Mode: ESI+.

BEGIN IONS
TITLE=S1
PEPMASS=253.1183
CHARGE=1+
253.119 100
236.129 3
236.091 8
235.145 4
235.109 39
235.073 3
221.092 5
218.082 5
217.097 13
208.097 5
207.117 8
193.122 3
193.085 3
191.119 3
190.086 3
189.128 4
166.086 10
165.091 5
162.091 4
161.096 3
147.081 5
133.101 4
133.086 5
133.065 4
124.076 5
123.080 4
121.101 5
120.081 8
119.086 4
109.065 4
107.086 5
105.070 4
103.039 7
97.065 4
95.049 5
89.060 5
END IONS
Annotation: Ion C12H17N2O4+, likely [M+H]+ of C12H16N2O4; structure open. (p = 0.84). Retention 2.0 min.
Annotated peaks: 253.119 precursor; 236.091 C12H14NO4+; 221.092 C11H13N2O3+; 218.082 C12H12NO3+; 217.097 C12H13N2O2+; 208.097 C11H14NO3+; 193.085 C11H13O3+; 190.086 C11H12NO2+; 166.086 C9H12NO2+; 165.091 C10H13O2+; 162.091 C10H12NO+; 161.096 C11H13O+; 147.081 C10H11O+; 133.101 C10H13+; 133.086 C6H13O3+; 133.065 C9H9O+; 124.076 C7H10NO+; 123.080 C8H11O+; 121.101 C9H13+; 120.081 C8H10N+; 119.086 C9H11+; 109.065 C7H9O+; 107.086 C8H11+; 105.070 C8H9+; 103.039 C4H7O3+; 97.065 C6H9O+; 95.049 C6H7O+; 89.060 C4H9O2+

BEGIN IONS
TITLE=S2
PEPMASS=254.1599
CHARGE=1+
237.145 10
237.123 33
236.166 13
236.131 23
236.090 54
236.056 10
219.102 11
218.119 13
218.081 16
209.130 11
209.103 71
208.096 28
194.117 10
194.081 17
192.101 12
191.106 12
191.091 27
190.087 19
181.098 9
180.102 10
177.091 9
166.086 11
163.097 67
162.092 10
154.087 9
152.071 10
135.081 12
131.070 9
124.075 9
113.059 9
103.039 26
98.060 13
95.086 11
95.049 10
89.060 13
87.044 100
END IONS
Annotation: Ion C10H24NO6+, likely [M+NH4]+ of C10H20O6; structure open. Retention 1.9 min.

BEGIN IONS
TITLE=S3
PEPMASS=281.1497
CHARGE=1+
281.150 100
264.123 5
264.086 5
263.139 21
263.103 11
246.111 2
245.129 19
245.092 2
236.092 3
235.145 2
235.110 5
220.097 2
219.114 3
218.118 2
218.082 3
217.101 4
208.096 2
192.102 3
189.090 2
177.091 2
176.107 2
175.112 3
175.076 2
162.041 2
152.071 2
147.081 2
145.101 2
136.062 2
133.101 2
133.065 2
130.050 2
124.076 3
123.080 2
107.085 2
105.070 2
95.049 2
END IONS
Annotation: Tentative composition C14H21N2O4+. (p = 0.54). Retention 2.1 min.
Annotated peaks: 281.150 precursor; 264.123 C14H18NO4+; 263.139 C14H19N2O3+; 245.129 C14H17N2O2+; 236.092 C12H14NO4+; 235.145 C13H19N2O2+; 220.097 C12H14NO3+; 218.118 C13H16NO2+; 218.082 C12H12NO3+; 208.096 C11H14NO3+; 192.102 C11H14NO2+; 189.090 C12H13O2+; 177.091 C11H13O2+; 176.107 C11H14NO+; 175.112 C12H15O+; 175.076 C11H11O2+; 152.071 C8H10NO2+; 147.081 C10H11O+; 145.101 C11H13+; 133.101 C10H13+; 133.065 C9H9O+; 130.050 C5H8NO3+; 124.076 C7H10NO+; 123.080 C8H11O+; 107.085 C8H11+; 105.070 C8H9+; 95.049 C6H7O+

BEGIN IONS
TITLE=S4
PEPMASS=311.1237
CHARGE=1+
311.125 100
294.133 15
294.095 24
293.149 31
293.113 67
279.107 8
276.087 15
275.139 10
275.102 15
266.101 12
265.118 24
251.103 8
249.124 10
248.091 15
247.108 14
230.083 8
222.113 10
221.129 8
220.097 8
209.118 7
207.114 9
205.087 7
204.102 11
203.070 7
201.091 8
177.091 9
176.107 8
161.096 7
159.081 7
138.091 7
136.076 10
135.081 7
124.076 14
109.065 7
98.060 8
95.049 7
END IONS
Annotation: Ion C14H19N2O6+, likely [M+H]+ of C14H18N2O6; structure open. (p = 0.84). Retention 2.1 min.
Annotated peaks: 311.125 precursor; 293.113 C14H17N2O5+; 276.087 C14H14NO5+; 275.102 C14H15N2O4+; 265.118 C13H17N2O4+; 251.103 C12H15N2O4+; 249.124 C13H17N2O3+; 248.091 C13H14NO4+; 247.108 C13H15N2O3+; 222.113 C12H16NO3+; 221.129 C12H17N2O2+; 220.097 C12H14NO3+; 209.118 C12H17O3+; 205.087 C12H13O3+; 204.102 C12H14NO2+; 203.070 C12H11O3+; 201.091 C13H13O2+; 177.091 C11H13O2+; 176.107 C11H14NO+; 161.096 C11H13O+; 159.081 C11H11O+; 138.091 C8H12NO+; 136.076 C8H10NO+; 135.081 C9H11O+; 124.076 C7H10NO+; 109.065 C7H9O+; 98.060 C5H8NO+; 95.049 C6H7O+

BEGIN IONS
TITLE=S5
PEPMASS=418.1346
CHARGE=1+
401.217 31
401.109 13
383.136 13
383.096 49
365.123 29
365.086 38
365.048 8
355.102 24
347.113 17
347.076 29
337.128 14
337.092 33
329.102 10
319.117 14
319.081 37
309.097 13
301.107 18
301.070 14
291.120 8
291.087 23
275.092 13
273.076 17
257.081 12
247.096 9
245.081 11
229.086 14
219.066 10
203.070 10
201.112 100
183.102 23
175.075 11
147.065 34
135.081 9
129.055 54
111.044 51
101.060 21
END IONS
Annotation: Ion C17H24NO11+, likely [M+NH4]+ of C17H20O11; structure open. (p = 0.88). Retention 1.9 min.
Annotated peaks: 365.086 C17H17O9+; 355.102 C16H19O9+; 347.076 C17H15O8+; 337.092 C16H17O8+; 319.081 C16H15O7+; 309.097 C15H17O7+; 301.070 C16H13O6+; 291.087 C15H15O6+; 275.092 C15H15O5+; 273.076 C15H13O5+; 257.081 C15H13O4+; 247.096 C14H15O4+; 245.081 C14H13O4+; 229.086 C14H13O3+; 219.066 C12H11O4+; 203.070 C12H11O3+; 201.112 C10H17O4+; 183.102 C10H15O3+; 175.075 C11H11O2+; 147.065 C6H11O4+; 135.081 C9H11O+; 129.055 C6H9O3+; 111.044 C6H7O2+; 101.060 C5H9O2+

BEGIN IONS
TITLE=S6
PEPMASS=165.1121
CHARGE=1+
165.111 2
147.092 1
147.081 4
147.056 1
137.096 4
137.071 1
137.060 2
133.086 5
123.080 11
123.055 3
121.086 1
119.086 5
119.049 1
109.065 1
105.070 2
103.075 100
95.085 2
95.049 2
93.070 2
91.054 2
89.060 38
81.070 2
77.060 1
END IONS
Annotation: [M+H]+ of C7H16O4; a weak lead is Triethylene glycol monomethyl ether, COCCOCCOCCO or something close to it. (p = 0.51). Retention 2.1 min.
Annotated peaks: 165.111 precursor; 133.086 C6H13O3+; 103.075 C5H11O2+; 89.060 C4H9O2+
Ranked candidates for C7H16O4 [M+H]+: Triethylene glycol monomethyl ether, COCCOCCOCCO, p=0.10; something else, p=0.90

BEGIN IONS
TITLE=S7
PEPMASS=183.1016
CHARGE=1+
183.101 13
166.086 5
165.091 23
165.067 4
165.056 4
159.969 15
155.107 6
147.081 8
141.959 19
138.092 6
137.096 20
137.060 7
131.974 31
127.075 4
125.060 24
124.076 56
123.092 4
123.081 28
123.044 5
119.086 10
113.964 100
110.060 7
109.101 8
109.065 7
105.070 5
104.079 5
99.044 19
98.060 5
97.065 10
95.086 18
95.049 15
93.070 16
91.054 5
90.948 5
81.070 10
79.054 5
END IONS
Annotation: Ion C10H15O3+, likely [M+H]+ of C10H14O3; structure open. Retention 2.0 min.

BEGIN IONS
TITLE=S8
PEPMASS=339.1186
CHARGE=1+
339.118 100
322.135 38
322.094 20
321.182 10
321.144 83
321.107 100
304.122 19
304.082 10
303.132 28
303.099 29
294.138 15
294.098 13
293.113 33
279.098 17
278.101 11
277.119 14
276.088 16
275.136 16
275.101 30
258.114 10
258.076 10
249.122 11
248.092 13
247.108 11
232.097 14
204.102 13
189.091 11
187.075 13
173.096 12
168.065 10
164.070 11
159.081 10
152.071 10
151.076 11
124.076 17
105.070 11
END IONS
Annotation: Ion C15H19N2O7+, likely [M+H]+ of C15H18N2O7; structure open. (p = 0.85). Retention 2.1 min.
Annotated peaks: 339.118 precursor; 321.107 C15H17N2O6+; 304.082 C15H14NO6+; 294.098 C14H16NO6+; 293.113 C14H17N2O5+; 279.098 C13H15N2O5+; 277.119 C14H17N2O4+; 258.076 C14H12NO4+; 248.092 C13H14NO4+; 247.108 C13H15N2O3+; 232.097 C13H14NO3+; 204.102 C12H14NO2+; 189.091 C12H13O2+; 187.075 C12H11O2+; 173.096 C12H13O+; 168.065 C8H10NO3+; 164.070 C9H10NO2+; 159.081 C11H11O+; 152.071 C8H10NO2+; 151.076 C9H11O2+; 124.076 C7H10NO+; 105.070 C8H9+

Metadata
Source given for the study: environmental samples
MS platform: Q Exactive
Study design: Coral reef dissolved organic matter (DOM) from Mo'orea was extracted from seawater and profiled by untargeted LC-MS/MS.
Method: Q Exactive LC-MS/MS, PPL extract
Material: seawater DOM (PPL extract)
Setting: coral reef, Mo'orea
Study: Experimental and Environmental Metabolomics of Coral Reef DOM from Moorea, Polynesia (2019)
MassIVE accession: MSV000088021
